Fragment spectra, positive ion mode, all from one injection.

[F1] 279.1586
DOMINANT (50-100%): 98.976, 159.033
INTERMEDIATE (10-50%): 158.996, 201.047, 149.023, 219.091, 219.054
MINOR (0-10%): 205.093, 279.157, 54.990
Probably not a sample metabolite as such: calcium adduct ion, CaC10H27N2O4+. Estimated probability 0.73. It comes off at 7.8 min.

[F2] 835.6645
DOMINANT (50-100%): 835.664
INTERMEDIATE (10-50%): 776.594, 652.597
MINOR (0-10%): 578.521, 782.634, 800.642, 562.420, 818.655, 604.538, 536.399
C47H93N2NaO6P+; most likely C47H93N2O6P as [M+Na]+. No structure assigned. Estimated probability 0.73. It comes off at 7.9 min.
Peak formulas, by exact mass: 776.594 C44H84NNaO6P+ (loss of C3H9N); 835.664 C47H93N2NaO6P+ precursor

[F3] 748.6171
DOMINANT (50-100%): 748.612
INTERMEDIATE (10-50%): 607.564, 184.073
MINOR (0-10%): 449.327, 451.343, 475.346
Ranked ion formulas (unconfirmed): C49H82NO4+, score 0.10. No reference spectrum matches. It comes off at 7.8 min.

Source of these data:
Organism: Homo sapiens
Treatment: before acute exercise
Material: subcutaneous adipose tissue
Method: QTOF positive mode
Data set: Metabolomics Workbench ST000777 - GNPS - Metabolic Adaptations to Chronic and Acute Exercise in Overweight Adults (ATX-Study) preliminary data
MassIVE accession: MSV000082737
